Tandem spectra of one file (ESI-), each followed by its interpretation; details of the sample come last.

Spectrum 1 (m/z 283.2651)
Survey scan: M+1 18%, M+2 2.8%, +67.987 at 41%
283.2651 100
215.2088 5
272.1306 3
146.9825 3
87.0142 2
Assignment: Ion formula probably C18H35O2-. tR 18.1 min. CE 25.

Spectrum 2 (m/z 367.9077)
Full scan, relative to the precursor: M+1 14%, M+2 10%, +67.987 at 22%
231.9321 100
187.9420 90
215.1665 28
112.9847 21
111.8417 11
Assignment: Likely inorganic or metal-containing ion. (p = 0.80). tR 18.1 min. CE 25.

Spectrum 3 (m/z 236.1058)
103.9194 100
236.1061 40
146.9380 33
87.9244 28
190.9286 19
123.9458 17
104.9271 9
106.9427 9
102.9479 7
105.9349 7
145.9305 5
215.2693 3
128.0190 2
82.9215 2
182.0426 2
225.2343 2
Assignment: Likely inorganic or metal-containing ion. (p = 0.80) The spectrum may be mixed. tR 18.1 min. CE 25.

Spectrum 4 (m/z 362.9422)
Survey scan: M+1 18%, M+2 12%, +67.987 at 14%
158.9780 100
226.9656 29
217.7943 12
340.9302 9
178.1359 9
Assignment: Likely inorganic or metal-containing ion. (p = 0.65). tR 18.1 min. CE 25.

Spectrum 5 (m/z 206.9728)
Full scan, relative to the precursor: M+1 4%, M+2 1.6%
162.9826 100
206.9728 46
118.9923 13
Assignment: Likely inorganic or metal-containing ion. This scan alone may not settle the call. (p = 0.78). tR 18.1 min. CE 25.

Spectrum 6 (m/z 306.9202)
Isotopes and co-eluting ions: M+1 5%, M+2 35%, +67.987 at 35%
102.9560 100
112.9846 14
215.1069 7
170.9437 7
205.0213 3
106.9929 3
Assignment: Likely inorganic or metal-containing ion. This scan alone may not settle the call. (p = 0.78). tR 18.1 min. CE 25.

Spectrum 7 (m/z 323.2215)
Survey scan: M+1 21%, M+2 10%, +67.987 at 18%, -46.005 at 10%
255.2339 100 C16H31O2- (CHNaO2 lost)
323.2212 37 C17H32NaO4- (precursor)
102.9562 25
216.2208 15
295.8369 9
94.9425 8
Assignment: Ion formula probably C17H32NaO4-. This ion alone may not settle the call. (p = 0.89). tR 18.1 min. CE 25.

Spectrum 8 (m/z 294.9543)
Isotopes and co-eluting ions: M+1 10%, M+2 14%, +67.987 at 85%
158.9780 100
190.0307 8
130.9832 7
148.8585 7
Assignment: Likely inorganic or metal-containing ion. (p = 0.65). tR 18.1 min. CE 25.

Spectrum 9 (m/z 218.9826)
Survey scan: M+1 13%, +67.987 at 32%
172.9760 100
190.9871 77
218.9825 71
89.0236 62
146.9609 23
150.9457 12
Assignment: Likely inorganic or metal-containing ion. (p = 0.80). tR 18.1 min. CE 25.

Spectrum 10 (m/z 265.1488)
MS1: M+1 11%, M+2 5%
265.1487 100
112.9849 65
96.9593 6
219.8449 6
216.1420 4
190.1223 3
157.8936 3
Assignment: Ion formula probably C12H25O4S-. tR 18.2 min. CE 25.

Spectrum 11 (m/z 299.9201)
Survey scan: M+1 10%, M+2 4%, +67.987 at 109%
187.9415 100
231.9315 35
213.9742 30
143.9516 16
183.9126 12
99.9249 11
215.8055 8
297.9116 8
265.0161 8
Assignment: Likely inorganic or metal-containing ion. (p = 0.80). tR 18.2 min. CE 25.

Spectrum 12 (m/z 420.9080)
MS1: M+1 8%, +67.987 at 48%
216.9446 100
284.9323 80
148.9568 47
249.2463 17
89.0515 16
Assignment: Likely inorganic or metal-containing ion. (p = 0.80). tR 18.2 min. CE 25.

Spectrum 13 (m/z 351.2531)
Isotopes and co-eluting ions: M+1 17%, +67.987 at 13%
283.2651 100 C18H35O2- (CHNaO2 lost)
351.2512 48 C19H36NaO4- (precursor)
125.0562 13
260.0926 10
305.2364 10
Assignment: Ion formula probably C19H36NaO4-. This ion alone may not settle the call. (p = 0.87). tR 18.2 min. CE 25.

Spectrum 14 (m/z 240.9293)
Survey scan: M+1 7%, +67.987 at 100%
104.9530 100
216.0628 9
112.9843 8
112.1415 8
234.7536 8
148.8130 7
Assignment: Likely inorganic or metal-containing ion. (p = 0.65). tR 18.2 min. CE 25.

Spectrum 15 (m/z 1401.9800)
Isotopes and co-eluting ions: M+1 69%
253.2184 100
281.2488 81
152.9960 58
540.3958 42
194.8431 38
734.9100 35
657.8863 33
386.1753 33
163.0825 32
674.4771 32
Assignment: Tentatively the lipid CL 68:4 (C77H142O17P2, [M-H]-). The selected precursor is its M+2 isotope peak. (p = 0.52). tR 18.2 min. CE 25.

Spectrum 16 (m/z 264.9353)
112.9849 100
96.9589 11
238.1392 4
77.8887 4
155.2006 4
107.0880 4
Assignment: Likely inorganic or metal-containing ion. (p = 0.65) The spectrum may be mixed. tR 18.2 min. CE 25.

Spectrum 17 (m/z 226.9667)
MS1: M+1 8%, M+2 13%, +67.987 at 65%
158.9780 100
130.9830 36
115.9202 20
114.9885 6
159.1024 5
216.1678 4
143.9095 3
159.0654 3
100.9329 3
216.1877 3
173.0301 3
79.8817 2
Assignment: Likely inorganic or metal-containing ion. (p = 0.80). tR 18.2 min. CE 25.

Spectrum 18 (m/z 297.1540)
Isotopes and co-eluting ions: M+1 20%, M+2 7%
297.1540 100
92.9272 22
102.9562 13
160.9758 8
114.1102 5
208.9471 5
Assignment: Likely inorganic or metal-containing ion. This scan alone may not settle the call. (p = 0.78). tR 18.2 min. CE 25.

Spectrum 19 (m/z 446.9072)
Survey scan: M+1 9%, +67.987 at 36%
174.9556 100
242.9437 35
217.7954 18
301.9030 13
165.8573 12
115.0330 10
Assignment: Likely inorganic or metal-containing ion. (p = 0.80). tR 18.2 min. CE 25.

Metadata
Sample origin: Homo sapiens
Acquired on: ABI Sciex 6600 TripleTOF
Material: Cultured cells
Genotype: wild type
Strain: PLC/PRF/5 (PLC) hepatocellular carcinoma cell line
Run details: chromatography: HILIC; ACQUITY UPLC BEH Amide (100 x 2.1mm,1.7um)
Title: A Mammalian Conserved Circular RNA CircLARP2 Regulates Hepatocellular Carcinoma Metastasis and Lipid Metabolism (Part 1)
